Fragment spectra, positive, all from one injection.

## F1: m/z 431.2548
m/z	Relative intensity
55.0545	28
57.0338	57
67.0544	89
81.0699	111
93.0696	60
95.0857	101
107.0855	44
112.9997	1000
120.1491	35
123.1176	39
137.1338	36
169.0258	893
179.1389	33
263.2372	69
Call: Low-mass fragments fit 95.0857 C7H11+, 93.0696 C7H9+, 81.0699 C6H9+, 67.0544 C5H7+, 57.0338 C3H5O+. Formula candidates: C22H40O6P+, score 0.42; C24H40KO4+, score 0.10. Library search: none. RT = 384 s

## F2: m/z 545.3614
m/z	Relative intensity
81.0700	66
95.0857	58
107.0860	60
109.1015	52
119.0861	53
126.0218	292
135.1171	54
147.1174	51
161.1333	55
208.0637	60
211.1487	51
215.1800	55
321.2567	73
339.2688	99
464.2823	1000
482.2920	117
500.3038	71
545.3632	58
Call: C28H53N2O6S+; most likely C28H49NO6S as [M+NH4]+. No structure assigned. Class: Steroids and steroid derivatives. Confidence 0.93. RT = 386 s.
Annotated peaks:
81.0700 = C6H9+
95.0857 = C7H11+
107.0860 = C8H11+
109.1015 = C8H13+
119.0861 = C9H11+
126.0218 = C2H8NO3S+
135.1171 = C10H15+
147.1174 = C11H15+
161.1333 = C12H17+
208.0637 = C7H14NO4S+
211.1487 = C16H19+
215.1800 = C16H23+
321.2567 = C16H37N2O2S+
464.2823 = C26H42NO4S+ (loss of C2H11NO2)
482.2920 = C26H44NO5S+ (loss of C2H9NO)
500.3038 = C26H46NO6S+ (loss of C2H7N)
545.3632 = C28H53N2O6S+ precursor
Possible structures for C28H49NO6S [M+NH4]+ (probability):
0.07 CCOC1CCC2(C)C(C1)CC(O)C1C2CCC2(C)C(C(C)CCC(=O)NCCS(=O)(=O)O)CCC12
0.06 CCOC1CC2CC(O)CCC2(C)C2CCC3(C)C(C(C)CCC(=O)NCCS(=O)(=O)O)CCC3C12
0.05 CCOS(=O)(=O)CCNC(=O)CCC(C)C1CCC2C3C(O)CC4CC(O)CCC4(C)C3CCC12C
0.03 COC1CCC2(C)C(C1)CC(OC)C1C2CCC2(C)C(C(C)CCC(=O)NCCS(=O)(=O)O)CCC12
0.79 something else

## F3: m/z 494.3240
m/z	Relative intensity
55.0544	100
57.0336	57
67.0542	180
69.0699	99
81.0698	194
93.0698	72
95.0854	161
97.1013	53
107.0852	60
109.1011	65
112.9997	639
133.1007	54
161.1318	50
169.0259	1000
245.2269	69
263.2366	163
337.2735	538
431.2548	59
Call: C24H49NO7P+; most likely C24H45O7P as [M+NH4]+. No structure assigned. Class: Glycerophospholipids. Confidence 0.76. RT = 383 s.
Annotated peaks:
55.0544 = C4H7+
57.0336 = C3H5O+
67.0542 = C5H7+
69.0699 = C5H9+
81.0698 = C6H9+
93.0698 = C7H9+
95.0854 = C7H11+
97.1013 = C7H13+
107.0852 = C8H11+
109.1011 = C8H13+
112.9997 = CH6O4P+
133.1007 = C10H13+
161.1318 = C12H17+
169.0259 = C4H10O5P+
245.2269 = C18H29+
263.2366 = C18H31O+
337.2735 = C21H37O3+ (loss of C3H12NO4P)
431.2548 = C22H40O6P+ (loss of C2H9NO)

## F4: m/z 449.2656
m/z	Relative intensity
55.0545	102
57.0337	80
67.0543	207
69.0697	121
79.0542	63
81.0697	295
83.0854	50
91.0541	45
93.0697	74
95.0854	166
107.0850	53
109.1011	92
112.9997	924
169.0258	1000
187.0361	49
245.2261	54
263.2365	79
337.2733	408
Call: Tentatively CCCCCC=CCC=CCCCCCCCC(=O)OCC(O)COP(=O)(O)OC or a related isomer (C22H41O7P, [M+H]+). Class: Glycerophospholipids. Confidence 0.54. RT = 379 s.
Annotated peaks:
55.0545 = C4H7+
57.0337 = C3H5O+
67.0543 = C5H7+
69.0697 = C5H9+
79.0542 = C6H7+
81.0697 = C6H9+
83.0854 = C6H11+
91.0541 = C7H7+
93.0697 = C7H9+
95.0854 = C7H11+
107.0850 = C8H11+
109.1011 = C8H13+
112.9997 = CH6O4P+
169.0258 = C4H10O5P+
187.0361 = C4H12O6P+
245.2261 = C18H29+
263.2365 = C18H31O+ (loss of C4H11O6P)
337.2733 = C21H37O3+ (loss of CH5O4P)
Possible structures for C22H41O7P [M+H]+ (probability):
0.54 CCCCCC=CCC=CCCCCCCCC(=O)OCC(O)COP(=O)(O)OC
0.04 CCCCCC=CCC=CCCCCCCCC(=O)OC(CO)COP(=O)(O)OC (in silico)
0.42 something else

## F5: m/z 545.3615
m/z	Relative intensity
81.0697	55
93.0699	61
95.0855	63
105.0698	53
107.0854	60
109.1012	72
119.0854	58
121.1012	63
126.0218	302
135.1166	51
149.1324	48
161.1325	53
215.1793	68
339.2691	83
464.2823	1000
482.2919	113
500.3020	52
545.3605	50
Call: C28H53N2O6S+; most likely C28H49NO6S as [M+NH4]+. No structure assigned. Class: Steroids and steroid derivatives. Confidence 0.92. RT = 382 s.
Annotated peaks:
81.0697 = C6H9+
93.0699 = C7H9+
95.0855 = C7H11+
105.0698 = C8H9+
107.0854 = C8H11+
109.1012 = C8H13+
119.0854 = C9H11+
121.1012 = C9H13+
126.0218 = C2H8NO3S+
135.1166 = C10H15+
149.1324 = C11H17+
161.1325 = C12H17+
215.1793 = C16H23+
464.2823 = C26H42NO4S+ (loss of C2H11NO2)
482.2919 = C26H44NO5S+ (loss of C2H9NO)
545.3605 = C28H53N2O6S+ precursor
Possible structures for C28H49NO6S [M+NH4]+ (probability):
0.07 CCOC1CCC2(C)C(C1)CC(O)C1C2CCC2(C)C(C(C)CCC(=O)NCCS(=O)(=O)O)CCC12
0.06 CCOC1CC2CC(O)CCC2(C)C2CCC3(C)C(C(C)CCC(=O)NCCS(=O)(=O)O)CCC3C12
0.05 CCOS(=O)(=O)CCNC(=O)CCC(C)C1CCC2C3C(O)CC4CC(O)CCC4(C)C3CCC12C
0.03 COC1CCC2(C)C(C1)CC(OC)C1C2CCC2(C)C(C(C)CCC(=O)NCCS(=O)(=O)O)CCC12
0.79 something else

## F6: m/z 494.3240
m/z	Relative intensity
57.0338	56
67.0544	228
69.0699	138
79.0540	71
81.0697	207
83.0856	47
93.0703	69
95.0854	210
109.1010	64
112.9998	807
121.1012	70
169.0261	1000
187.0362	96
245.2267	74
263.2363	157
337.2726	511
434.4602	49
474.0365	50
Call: C24H49NO7P+; most likely C24H45O7P as [M+NH4]+. No structure assigned. Class: Glycerophospholipids. Confidence 0.77. RT = 387 s.
Annotated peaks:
57.0338 = C3H5O+
67.0544 = C5H7+
69.0699 = C5H9+
79.0540 = C6H7+
81.0697 = C6H9+
83.0856 = C6H11+
93.0703 = C7H9+
95.0854 = C7H11+
109.1010 = C8H13+
112.9998 = CH6O4P+
121.1012 = C9H13+
169.0261 = C4H10O5P+
187.0362 = C4H12O6P+
245.2267 = C18H29+
263.2363 = C18H31O+
337.2726 = C21H37O3+ (loss of C3H12NO4P)

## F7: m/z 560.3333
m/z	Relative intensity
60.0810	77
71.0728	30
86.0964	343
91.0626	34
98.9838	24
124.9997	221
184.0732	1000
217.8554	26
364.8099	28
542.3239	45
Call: C28H51NO8P+; most likely C28H50NO8P as [M+H]+. No structure assigned. Confidence 0.95. RT = 381 s.
Annotated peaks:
60.0810 = C3H10N+
86.0964 = C5H12N+
124.9997 = C2H6O4P+
184.0732 = C5H15NO4P+
542.3239 = C28H49NO7P+ (loss of H2O)

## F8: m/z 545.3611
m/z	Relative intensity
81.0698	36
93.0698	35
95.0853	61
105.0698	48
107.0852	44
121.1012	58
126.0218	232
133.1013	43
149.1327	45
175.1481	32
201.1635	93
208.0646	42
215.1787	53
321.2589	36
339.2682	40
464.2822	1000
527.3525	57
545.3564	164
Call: C28H53N2O6S+; most likely C28H49NO6S as [M+NH4]+. No structure assigned. Class: Steroids and steroid derivatives. Confidence 0.91. RT = 375 s.
Annotated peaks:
95.0853 = C7H11+
105.0698 = C8H9+
107.0852 = C8H11+
121.1012 = C9H13+
126.0218 = C2H8NO3S+
133.1013 = C10H13+
149.1327 = C11H17+
201.1635 = C15H21+
208.0646 = C7H14NO4S+
215.1787 = C16H23+
464.2822 = C26H42NO4S+ (loss of C2H11NO2)
527.3525 = C28H51N2O5S+ (loss of H2O)
545.3564 = C28H53N2O6S+ precursor
Possible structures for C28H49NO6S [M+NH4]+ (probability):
0.07 CCOC1CCC2(C)C(C1)CC(O)C1C2CCC2(C)C(C(C)CCC(=O)NCCS(=O)(=O)O)CCC12
0.06 CCOC1CC2CC(O)CCC2(C)C2CCC3(C)C(C(C)CCC(=O)NCCS(=O)(=O)O)CCC3C12
0.05 CCOS(=O)(=O)CCNC(=O)CCC(C)C1CCC2C3C(O)CC4CC(O)CCC4(C)C3CCC12C
0.03 COC1CCC2(C)C(C1)CC(OC)C1C2CCC2(C)C(C(C)CCC(=O)NCCS(=O)(=O)O)CCC12
0.79 something else

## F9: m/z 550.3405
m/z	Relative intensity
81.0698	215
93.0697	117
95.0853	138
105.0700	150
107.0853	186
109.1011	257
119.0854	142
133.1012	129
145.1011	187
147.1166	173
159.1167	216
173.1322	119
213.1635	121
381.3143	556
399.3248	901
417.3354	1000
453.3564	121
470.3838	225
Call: Composition C27H52NO8S+; not identified further. Class: Steroids and steroid derivatives. Confidence 0.97. RT = 384 s.
Annotated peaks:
81.0698 = C6H9+
93.0697 = C7H9+
95.0853 = C7H11+
105.0700 = C8H9+
107.0853 = C8H11+
109.1011 = C8H13+
119.0854 = C9H11+
133.1012 = C10H13+
145.1011 = C11H13+
147.1166 = C11H15+
159.1167 = C12H15+
173.1322 = C13H17+
213.1635 = C16H21+
453.3564 = C27H49O5+ (loss of H3NO3S)
470.3838 = C27H52NO5+ (loss of SO3)

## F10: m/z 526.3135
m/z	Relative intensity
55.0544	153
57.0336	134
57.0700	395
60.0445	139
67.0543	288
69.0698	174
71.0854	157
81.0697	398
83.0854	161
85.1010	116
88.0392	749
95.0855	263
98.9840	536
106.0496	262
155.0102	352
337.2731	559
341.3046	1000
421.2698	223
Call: Probably LPS 18:0, C24H48NO9P, as [M+H]+. Confidence 0.82. RT = 388 s.
Annotated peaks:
55.0544 = C4H7+
57.0336 = C3H5O+
57.0700 = C4H9+
60.0445 = C2H6NO+
67.0543 = C5H7+
69.0698 = C5H9+
71.0854 = C5H11+
81.0697 = C6H9+
83.0854 = C6H11+
85.1010 = C6H13+
88.0392 = C3H6NO2+
95.0855 = C7H11+
98.9840 = H4O4P+
106.0496 = C3H8NO3+
155.0102 = C3H8O5P+
337.2731 = C21H37O3+ (loss of C3H12NO6P)
341.3046 = C21H41O3+ (loss of C3H8NO6P)
421.2698 = C21H42O6P+ (loss of C3H7NO3)

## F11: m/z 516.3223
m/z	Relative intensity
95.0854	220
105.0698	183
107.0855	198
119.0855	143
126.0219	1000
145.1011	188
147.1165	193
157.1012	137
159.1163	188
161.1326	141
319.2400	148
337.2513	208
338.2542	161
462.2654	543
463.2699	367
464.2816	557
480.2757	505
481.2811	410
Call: Low-mass fragments fit 161.1326 C12H17+, 159.1163 C12H15+, 157.1012 C12H13+, 147.1165 C11H15+, 145.1011 C11H13+, 119.0855 C9H11+, 107.0855 C8H11+, 105.0698 C8H9+, 95.0854 C7H11+. No confident formula. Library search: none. RT = 382 s

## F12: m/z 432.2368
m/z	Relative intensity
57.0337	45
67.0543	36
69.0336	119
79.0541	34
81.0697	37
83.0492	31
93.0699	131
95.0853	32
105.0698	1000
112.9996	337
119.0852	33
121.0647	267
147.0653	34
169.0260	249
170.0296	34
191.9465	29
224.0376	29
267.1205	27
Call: C24H34NO6+; most likely C24H30O6 as [M+NH4]+. No structure assigned. A better scan would help confirm this. Confidence 0.89. RT = 380 s.
Annotated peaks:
57.0337 = C3H5O+
69.0336 = C4H5O+
93.0699 = C7H9+
105.0698 = C8H9+
121.0647 = C8H9O+

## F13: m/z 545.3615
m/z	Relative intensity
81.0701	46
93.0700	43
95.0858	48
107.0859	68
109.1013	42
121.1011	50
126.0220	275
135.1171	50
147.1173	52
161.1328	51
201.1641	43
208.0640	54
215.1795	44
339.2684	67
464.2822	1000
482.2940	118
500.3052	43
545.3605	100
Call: C28H53N2O6S+; most likely C28H49NO6S as [M+NH4]+. No structure assigned. Class: Steroids and steroid derivatives. Confidence 0.93. RT = 379 s.
Annotated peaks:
81.0701 = C6H9+
93.0700 = C7H9+
95.0858 = C7H11+
107.0859 = C8H11+
109.1013 = C8H13+
121.1011 = C9H13+
126.0220 = C2H8NO3S+
135.1171 = C10H15+
147.1173 = C11H15+
161.1328 = C12H17+
201.1641 = C15H21+
208.0640 = C7H14NO4S+
215.1795 = C16H23+
464.2822 = C26H42NO4S+ (loss of C2H11NO2)
482.2940 = C26H44NO5S+ (loss of C2H9NO)
500.3052 = C26H46NO6S+ (loss of C2H7N)
545.3605 = C28H53N2O6S+ precursor
Possible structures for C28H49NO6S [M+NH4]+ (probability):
0.07 CCOC1CCC2(C)C(C1)CC(O)C1C2CCC2(C)C(C(C)CCC(=O)NCCS(=O)(=O)O)CCC12
0.06 CCOC1CC2CC(O)CCC2(C)C2CCC3(C)C(C(C)CCC(=O)NCCS(=O)(=O)O)CCC3C12
0.05 CCOS(=O)(=O)CCNC(=O)CCC(C)C1CCC2C3C(O)CC4CC(O)CCC4(C)C3CCC12C
0.03 COC1CCC2(C)C(C1)CC(OC)C1C2CCC2(C)C(C(C)CCC(=O)NCCS(=O)(=O)O)CCC12
0.79 something else

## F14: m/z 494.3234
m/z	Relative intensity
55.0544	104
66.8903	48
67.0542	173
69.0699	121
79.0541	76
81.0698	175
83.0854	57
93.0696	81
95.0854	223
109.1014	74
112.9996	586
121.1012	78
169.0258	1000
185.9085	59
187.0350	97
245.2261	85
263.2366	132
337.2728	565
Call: C24H49NO7P+; most likely C24H45O7P as [M+NH4]+. No structure assigned. Class: Glycerophospholipids. Confidence 0.77. RT = 376 s.
Annotated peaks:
55.0544 = C4H7+
67.0542 = C5H7+
69.0699 = C5H9+
79.0541 = C6H7+
81.0698 = C6H9+
83.0854 = C6H11+
93.0696 = C7H9+
95.0854 = C7H11+
109.1014 = C8H13+
112.9996 = CH6O4P+
121.1012 = C9H13+
169.0258 = C4H10O5P+
245.2261 = C18H29+
263.2366 = C18H31O+
337.2728 = C21H37O3+ (loss of C3H12NO4P)

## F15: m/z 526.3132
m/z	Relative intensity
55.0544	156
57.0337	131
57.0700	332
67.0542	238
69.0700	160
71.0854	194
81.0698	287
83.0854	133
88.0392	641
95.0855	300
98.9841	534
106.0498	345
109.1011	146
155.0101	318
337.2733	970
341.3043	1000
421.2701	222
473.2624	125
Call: Probably LPS 18:0, C24H48NO9P, as [M+H]+. Confidence 0.82. RT = 383 s.
Annotated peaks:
55.0544 = C4H7+
57.0337 = C3H5O+
57.0700 = C4H9+
67.0542 = C5H7+
69.0700 = C5H9+
71.0854 = C5H11+
81.0698 = C6H9+
83.0854 = C6H11+
88.0392 = C3H6NO2+
95.0855 = C7H11+
98.9841 = H4O4P+
106.0498 = C3H8NO3+
109.1011 = C8H13+
155.0101 = C3H8O5P+
337.2733 = C21H37O3+ (loss of C3H12NO6P)
341.3043 = C21H41O3+ (loss of C3H8NO6P)
421.2701 = C21H42O6P+ (loss of C3H7NO3)

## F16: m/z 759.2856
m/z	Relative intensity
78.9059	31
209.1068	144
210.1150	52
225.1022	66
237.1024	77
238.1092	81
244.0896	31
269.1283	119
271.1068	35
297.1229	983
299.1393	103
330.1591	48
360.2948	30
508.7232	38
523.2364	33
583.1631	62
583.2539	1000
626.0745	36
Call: Neutral losses: C6H8O6 to 583.2539. Formula candidates: C39H43N4O12+, score 0.10. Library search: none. RT = 376 s

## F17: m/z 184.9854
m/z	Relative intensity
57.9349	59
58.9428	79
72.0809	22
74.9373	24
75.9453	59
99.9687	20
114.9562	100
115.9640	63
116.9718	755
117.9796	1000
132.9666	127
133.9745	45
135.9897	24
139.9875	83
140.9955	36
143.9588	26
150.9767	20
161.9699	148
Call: Likely inorganic or metal-containing ion. Confidence 0.80. RT = 381 s

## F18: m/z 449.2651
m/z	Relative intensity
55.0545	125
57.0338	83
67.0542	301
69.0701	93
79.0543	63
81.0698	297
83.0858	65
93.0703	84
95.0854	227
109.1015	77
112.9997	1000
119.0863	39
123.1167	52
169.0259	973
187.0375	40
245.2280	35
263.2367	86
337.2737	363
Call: Tentatively CCCCCC=CCC=CCCCCCCCC(=O)OCC(O)COP(=O)(O)OC or a related isomer (C22H41O7P, [M+H]+). Class: Glycerophospholipids. Confidence 0.54. RT = 376 s.
Annotated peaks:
55.0545 = C4H7+
57.0338 = C3H5O+
67.0542 = C5H7+
69.0701 = C5H9+
79.0543 = C6H7+
81.0698 = C6H9+
83.0858 = C6H11+
93.0703 = C7H9+
95.0854 = C7H11+
109.1015 = C8H13+
112.9997 = CH6O4P+
123.1167 = C9H15+
169.0259 = C4H10O5P+
263.2367 = C18H31O+ (loss of C4H11O6P)
337.2737 = C21H37O3+ (loss of CH5O4P)
Possible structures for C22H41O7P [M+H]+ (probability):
0.54 CCCCCC=CCC=CCCCCCCCC(=O)OCC(O)COP(=O)(O)OC
0.04 CCCCCC=CCC=CCCCCCCCC(=O)OC(CO)COP(=O)(O)OC (in silico)
0.42 something else

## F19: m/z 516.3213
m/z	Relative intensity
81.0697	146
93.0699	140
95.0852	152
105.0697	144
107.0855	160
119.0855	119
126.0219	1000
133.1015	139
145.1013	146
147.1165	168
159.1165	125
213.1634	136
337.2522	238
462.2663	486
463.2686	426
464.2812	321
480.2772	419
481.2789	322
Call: Low-mass fragments fit 159.1165 C12H15+, 147.1165 C11H15+, 145.1013 C11H13+, 133.1015 C10H13+, 119.0855 C9H11+, 107.0855 C8H11+, 105.0697 C8H9+, 95.0852 C7H11+, 93.0699 C7H9+, 81.0697 C6H9+. No confident formula. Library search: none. RT = 376 s

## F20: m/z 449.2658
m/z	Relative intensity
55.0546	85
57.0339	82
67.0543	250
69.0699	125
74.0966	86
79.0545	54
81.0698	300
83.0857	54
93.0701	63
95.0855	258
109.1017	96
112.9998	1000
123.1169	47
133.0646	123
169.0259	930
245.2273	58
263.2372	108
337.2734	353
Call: Tentatively CCCCCC=CCC=CCCCCCCCC(=O)OCC(O)COP(=O)(O)OC or a related isomer (C22H41O7P, [M+H]+). Class: Glycerophospholipids. Confidence 0.53. RT = 388 s.
Annotated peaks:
55.0546 = C4H7+
57.0339 = C3H5O+
67.0543 = C5H7+
69.0699 = C5H9+
79.0545 = C6H7+
81.0698 = C6H9+
83.0857 = C6H11+
93.0701 = C7H9+
95.0855 = C7H11+
109.1017 = C8H13+
112.9998 = CH6O4P+
123.1169 = C9H15+
133.0646 = C9H9O+
169.0259 = C4H10O5P+
263.2372 = C18H31O+ (loss of C4H11O6P)
337.2734 = C21H37O3+ (loss of CH5O4P)
Possible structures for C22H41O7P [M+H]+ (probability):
0.53 CCCCCC=CCC=CCCCCCCCC(=O)OCC(O)COP(=O)(O)OC
0.04 CCCCCC=CCC=CCCCCCCCC(=O)OC(CO)COP(=O)(O)OC (in silico)
0.43 something else

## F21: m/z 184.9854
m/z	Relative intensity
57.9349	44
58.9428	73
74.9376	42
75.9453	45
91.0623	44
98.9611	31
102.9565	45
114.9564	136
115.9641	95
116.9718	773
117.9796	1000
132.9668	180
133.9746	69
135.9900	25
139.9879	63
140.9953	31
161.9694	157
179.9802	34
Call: Likely inorganic or metal-containing ion. Confidence 0.80. RT = 385 s

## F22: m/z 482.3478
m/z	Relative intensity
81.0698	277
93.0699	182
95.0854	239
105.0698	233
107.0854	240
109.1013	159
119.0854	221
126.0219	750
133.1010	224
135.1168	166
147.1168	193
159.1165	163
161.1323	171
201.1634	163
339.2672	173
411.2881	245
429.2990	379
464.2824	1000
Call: C27H48NO6+; most likely C27H44O6 as [M+NH4]+. No structure assigned. Class: Steroids and steroid derivatives. Confidence 0.74. RT = 387 s.
Annotated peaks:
81.0698 = C6H9+
93.0699 = C7H9+
95.0854 = C7H11+
105.0698 = C8H9+
107.0854 = C8H11+
109.1013 = C8H13+
119.0854 = C9H11+
133.1010 = C10H13+
135.1168 = C10H15+
147.1168 = C11H15+
159.1165 = C12H15+
161.1323 = C12H17+
201.1634 = C15H21+
339.2672 = C24H35O+ (loss of C3H13NO5)
411.2881 = C27H39O3+ (loss of H9NO3)
429.2990 = C27H41O4+ (loss of 2 H2O + NH3)

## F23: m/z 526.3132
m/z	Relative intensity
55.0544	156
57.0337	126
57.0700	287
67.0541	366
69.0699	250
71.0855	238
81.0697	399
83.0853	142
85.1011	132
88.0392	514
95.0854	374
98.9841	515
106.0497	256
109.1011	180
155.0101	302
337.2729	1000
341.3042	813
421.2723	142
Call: Probably LPS 18:0, C24H48NO9P, as [M+H]+. Confidence 0.82. RT = 379 s.
Annotated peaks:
55.0544 = C4H7+
57.0337 = C3H5O+
57.0700 = C4H9+
67.0541 = C5H7+
69.0699 = C5H9+
71.0855 = C5H11+
81.0697 = C6H9+
83.0853 = C6H11+
85.1011 = C6H13+
88.0392 = C3H6NO2+
95.0854 = C7H11+
98.9841 = H4O4P+
106.0497 = C3H8NO3+
109.1011 = C8H13+
155.0101 = C3H8O5P+
337.2729 = C21H37O3+ (loss of C3H12NO6P)
341.3042 = C21H41O3+ (loss of C3H8NO6P)
421.2723 = C21H42O6P+ (loss of C3H7NO3)

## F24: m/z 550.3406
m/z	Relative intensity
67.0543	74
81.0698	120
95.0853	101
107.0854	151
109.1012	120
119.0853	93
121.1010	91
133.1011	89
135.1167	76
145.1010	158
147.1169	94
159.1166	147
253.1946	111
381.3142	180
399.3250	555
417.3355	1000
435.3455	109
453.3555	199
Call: Composition C27H52NO8S+; not identified further. RT = 377 s

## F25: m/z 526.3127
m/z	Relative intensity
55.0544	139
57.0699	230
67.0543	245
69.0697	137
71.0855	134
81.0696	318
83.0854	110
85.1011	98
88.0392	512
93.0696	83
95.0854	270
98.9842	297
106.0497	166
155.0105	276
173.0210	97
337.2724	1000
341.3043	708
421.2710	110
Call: Probably LPS 18:0, C24H48NO9P, as [M+H]+. Confidence 0.82. RT = 376 s.
Annotated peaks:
55.0544 = C4H7+
57.0699 = C4H9+
67.0543 = C5H7+
69.0697 = C5H9+
71.0855 = C5H11+
81.0696 = C6H9+
83.0854 = C6H11+
85.1011 = C6H13+
88.0392 = C3H6NO2+
93.0696 = C7H9+
95.0854 = C7H11+
98.9842 = H4O4P+
106.0497 = C3H8NO3+
155.0105 = C3H8O5P+
173.0210 = C3H10O6P+
337.2724 = C21H37O3+ (loss of C3H12NO6P)
341.3043 = C21H41O3+ (loss of C3H8NO6P)
421.2710 = C21H42O6P+ (loss of C3H7NO3)

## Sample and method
Organism: Mus musculus
Mass spectrometer: Q Exactive
Run details: genotype: wild type; material: gallbladder; extract: 70% methanol
Project: BAAT knockout mouse metabolome
Keywords: Mouse, bile acid, BAAT
